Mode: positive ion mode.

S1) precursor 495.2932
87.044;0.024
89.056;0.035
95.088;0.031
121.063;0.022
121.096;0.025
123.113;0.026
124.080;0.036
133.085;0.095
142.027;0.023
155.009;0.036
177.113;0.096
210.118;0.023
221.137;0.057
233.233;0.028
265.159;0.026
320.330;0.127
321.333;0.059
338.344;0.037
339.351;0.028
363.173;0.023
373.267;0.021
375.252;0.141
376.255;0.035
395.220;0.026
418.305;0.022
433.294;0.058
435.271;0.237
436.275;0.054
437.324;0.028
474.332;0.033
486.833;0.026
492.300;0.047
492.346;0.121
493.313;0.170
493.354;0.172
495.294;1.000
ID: Mass differences fit C2H4O2 to 435.271. Small ions: 121.096 C4H13N2O2+, 87.044 C4H7O2+. No formula scored well. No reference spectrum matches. Observed at 403 s.

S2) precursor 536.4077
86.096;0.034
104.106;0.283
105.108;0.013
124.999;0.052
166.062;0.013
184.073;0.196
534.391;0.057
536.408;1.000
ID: A weak lead: LPC O-20:1, C28H58NO6P, [M+H]+. (p = 0.56). Observed at 401 s.
Peak assignments: 86.096 = C5H12N+; 104.106 = C5H14NO+; 124.999 = C2H6O4P+; 166.062 = C5H13NO3P+; 184.073 = C5H15NO4P+; 536.408 = C28H59NO6P+ (precursor)

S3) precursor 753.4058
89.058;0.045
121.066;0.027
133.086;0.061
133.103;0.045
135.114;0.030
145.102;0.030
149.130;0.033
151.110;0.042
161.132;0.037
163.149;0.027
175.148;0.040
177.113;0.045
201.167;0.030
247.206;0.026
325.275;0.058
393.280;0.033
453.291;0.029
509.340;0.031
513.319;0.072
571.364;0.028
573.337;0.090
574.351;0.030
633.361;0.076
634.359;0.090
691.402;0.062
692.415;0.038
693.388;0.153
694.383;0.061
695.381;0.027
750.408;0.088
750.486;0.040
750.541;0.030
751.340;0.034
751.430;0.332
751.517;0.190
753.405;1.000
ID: Mass differences fit C6H12O6 to 573.337. Small ions: 161.132 C12H17+, 133.086 C6H13O3+, 89.058 C4H9O2+. Commonly read as 133.086 (polyethylene glycol unit), though other structures fit. No formula scored well. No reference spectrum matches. Observed at 401 s.

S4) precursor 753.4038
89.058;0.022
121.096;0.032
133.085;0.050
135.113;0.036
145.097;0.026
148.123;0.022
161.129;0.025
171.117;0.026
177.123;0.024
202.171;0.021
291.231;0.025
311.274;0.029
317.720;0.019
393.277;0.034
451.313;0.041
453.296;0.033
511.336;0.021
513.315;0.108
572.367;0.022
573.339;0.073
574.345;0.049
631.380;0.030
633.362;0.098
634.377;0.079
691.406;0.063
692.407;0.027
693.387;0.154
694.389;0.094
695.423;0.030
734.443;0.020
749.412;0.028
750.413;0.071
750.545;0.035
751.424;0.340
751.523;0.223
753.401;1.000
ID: Mass differences fit C6H12O6 to 573.339. Small ions: 171.117 C13H15+. No formula scored well. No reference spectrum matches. Observed at 403 s.

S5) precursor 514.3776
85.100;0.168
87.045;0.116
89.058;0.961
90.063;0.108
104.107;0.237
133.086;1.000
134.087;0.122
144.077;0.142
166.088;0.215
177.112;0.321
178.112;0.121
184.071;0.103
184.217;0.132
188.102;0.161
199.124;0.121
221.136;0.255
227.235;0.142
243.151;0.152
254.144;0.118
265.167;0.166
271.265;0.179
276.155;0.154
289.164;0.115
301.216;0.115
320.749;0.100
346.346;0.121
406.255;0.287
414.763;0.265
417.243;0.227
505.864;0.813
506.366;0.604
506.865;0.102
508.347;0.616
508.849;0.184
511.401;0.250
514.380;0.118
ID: Small ions: 133.086 C6H13O3+, 104.107 C5H14NO+, 89.058 C4H9O2+, 85.100 C6H13+. Commonly read as 133.086 (polyethylene glycol unit), 104.107 (choline), 89.058 (polyethylene glycol unit), though other structures fit. No formula scored well. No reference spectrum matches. Observed at 406 s.

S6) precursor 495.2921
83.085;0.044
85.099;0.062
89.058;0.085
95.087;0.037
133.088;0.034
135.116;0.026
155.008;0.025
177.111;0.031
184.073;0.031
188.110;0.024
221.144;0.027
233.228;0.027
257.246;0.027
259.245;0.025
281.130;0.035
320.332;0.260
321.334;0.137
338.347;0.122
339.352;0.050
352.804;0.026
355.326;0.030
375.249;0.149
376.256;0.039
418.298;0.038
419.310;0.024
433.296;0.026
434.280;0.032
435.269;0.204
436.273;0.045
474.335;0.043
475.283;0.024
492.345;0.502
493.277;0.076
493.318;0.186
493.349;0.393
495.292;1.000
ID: Ion C25H44NaO8+, likely [M+Na]+ of C25H44O8; structure open. Observed at 400 s.

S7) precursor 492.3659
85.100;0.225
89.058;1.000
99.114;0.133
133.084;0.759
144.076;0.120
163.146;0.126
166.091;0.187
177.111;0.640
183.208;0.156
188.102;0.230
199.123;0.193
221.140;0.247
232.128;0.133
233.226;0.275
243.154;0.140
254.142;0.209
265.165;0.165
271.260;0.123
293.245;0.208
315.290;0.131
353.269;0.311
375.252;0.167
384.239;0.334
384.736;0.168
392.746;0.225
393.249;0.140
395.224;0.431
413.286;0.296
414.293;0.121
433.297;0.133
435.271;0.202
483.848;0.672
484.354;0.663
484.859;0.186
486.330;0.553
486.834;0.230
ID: Small ions: 89.058 C4H9O2+, 85.100 C6H13+. Commonly read as 89.058 (polyethylene glycol unit), though other structures fit. No formula scored well. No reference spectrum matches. Observed at 405 s.

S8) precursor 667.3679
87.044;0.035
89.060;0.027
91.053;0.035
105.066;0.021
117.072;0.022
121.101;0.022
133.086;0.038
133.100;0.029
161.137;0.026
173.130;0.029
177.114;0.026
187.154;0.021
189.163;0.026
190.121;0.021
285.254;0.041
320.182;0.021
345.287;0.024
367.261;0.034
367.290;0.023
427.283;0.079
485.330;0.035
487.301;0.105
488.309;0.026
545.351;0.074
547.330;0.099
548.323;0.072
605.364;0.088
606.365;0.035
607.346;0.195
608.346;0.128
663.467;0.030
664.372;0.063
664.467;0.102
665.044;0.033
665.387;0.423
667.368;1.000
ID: Mass differences fit C2H4O2 to 607.346, C6H12O6 to 487.301. Small ions: 133.100 C10H13+, 133.086 C6H13O3+, 121.101 C9H13+, 89.060 C4H9O2+, 87.044 C4H7O2+. No formula scored well. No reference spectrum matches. Observed at 403 s.

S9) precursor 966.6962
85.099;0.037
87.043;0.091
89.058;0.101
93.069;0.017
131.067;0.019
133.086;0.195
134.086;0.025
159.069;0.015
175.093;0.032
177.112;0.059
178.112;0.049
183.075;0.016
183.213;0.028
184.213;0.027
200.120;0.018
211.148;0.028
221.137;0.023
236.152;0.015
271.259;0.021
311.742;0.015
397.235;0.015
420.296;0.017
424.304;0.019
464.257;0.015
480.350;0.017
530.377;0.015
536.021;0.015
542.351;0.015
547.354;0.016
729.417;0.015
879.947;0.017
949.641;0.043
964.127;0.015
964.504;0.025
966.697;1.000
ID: Small ions: 133.086 C6H13O3+, 93.069 C7H9+, 87.043 C4H7O2+. Commonly read as 133.086 (polyethylene glycol unit), though other structures fit. No formula scored well. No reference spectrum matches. Observed at 405 s.

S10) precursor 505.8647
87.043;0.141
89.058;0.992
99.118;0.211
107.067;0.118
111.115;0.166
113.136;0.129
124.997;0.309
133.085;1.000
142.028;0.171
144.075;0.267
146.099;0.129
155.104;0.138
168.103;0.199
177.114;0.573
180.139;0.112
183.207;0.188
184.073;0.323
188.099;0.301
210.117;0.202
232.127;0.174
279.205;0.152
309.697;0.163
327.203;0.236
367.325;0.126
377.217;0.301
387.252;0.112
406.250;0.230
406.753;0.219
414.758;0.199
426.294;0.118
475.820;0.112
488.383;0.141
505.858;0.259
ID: Small ions: 144.075 C5H10N3O2+, 87.043 C4H7O2+. No formula scored well. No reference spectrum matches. Observed at 404 s.

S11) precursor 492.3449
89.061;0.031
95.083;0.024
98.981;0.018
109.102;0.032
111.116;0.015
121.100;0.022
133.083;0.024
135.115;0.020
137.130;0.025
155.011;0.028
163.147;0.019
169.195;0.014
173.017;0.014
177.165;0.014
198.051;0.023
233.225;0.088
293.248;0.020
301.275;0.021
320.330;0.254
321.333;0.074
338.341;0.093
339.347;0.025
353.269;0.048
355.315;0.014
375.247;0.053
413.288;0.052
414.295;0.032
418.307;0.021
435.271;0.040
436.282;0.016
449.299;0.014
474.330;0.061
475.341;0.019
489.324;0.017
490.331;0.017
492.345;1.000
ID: Likely the lipid LPE O-20:2 (C25H50NO6P, [M+H]+). (p = 0.75). Observed at 399 s.
Peak assignments: 111.116 = C8H15+; 121.100 = C9H13+; 135.115 = C10H15+; 163.147 = C12H19+; 169.195 = C12H25+; 198.051 = C5H13NO5P+; 233.225 = C17H29+; 293.248 = C19H33O2+ (C6H18NO4P lost); 320.330 = C22H42N+ (C3H9O6P lost); 338.341 = C22H44NO+ (C3H7O5P lost); 353.269 = C24H35NO+•; 414.295 = C19H45NO6P+ (C6H6 lost); 418.307 = C22H45NO4P+ (C3H6O2 lost); 436.282 = C21H43NO6P+ (C4H8 lost); 449.299 = C23H46O6P+ (C2H5N lost); 474.330 = C25H49NO5P+ (H2O lost); 492.345 = C25H51NO6P+ (precursor)

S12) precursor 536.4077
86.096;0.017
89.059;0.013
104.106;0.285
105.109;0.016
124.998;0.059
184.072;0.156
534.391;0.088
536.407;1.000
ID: A weak lead: LPC O-20:1, C28H58NO6P, [M+H]+. (p = 0.55). Observed at 402 s.
Peak assignments: 86.096 = C5H12N+; 104.106 = C5H14NO+; 124.998 = C2H6O4P+; 184.072 = C5H15NO4P+; 536.407 = C28H59NO6P+ (precursor)

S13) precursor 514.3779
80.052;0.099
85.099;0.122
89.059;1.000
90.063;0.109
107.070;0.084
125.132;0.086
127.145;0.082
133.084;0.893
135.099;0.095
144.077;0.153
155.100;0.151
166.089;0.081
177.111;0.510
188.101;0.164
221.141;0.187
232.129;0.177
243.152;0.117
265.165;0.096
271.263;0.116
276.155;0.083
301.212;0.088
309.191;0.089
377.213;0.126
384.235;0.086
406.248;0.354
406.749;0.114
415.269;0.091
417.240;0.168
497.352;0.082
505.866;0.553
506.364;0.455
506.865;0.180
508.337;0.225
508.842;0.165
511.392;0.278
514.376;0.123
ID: Small ions: 125.132 C9H17+, 107.070 C4H11O3+, 89.059 C4H9O2+. Commonly read as 89.059 (polyethylene glycol unit), though other structures fit. No formula scored well. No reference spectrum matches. Observed at 405 s.

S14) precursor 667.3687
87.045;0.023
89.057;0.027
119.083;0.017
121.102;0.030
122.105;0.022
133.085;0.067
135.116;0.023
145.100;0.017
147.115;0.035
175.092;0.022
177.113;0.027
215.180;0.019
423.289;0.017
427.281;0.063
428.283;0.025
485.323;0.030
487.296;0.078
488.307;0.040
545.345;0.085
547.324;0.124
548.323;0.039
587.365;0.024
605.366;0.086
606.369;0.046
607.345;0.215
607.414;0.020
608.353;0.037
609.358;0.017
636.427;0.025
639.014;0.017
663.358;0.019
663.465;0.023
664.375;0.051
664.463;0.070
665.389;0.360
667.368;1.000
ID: Mass differences fit C2H4O2 to 607.345. Small ions: 135.116 C10H15+. No formula scored well. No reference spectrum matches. Observed at 401 s.

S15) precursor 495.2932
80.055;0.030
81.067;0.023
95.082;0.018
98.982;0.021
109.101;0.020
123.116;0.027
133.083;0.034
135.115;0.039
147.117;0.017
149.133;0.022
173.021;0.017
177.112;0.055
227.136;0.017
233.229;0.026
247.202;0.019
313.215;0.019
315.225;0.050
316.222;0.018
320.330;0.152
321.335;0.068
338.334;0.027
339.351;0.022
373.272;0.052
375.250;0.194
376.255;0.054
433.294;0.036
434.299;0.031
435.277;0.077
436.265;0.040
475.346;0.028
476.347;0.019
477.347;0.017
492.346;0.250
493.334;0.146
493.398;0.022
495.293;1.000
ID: Ion formula probably C25H44NaO8+. This scan alone may not settle the call. Observed at 401 s.

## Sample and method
Organism: Homo sapiens
Mass spectrometer: maXis
Study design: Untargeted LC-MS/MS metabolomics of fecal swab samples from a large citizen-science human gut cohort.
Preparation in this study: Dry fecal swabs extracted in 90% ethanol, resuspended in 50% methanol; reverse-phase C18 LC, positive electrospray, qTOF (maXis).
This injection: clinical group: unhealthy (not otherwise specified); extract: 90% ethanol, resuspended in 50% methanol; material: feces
Project: AmericanGut3K dataset
Tags: Fecal
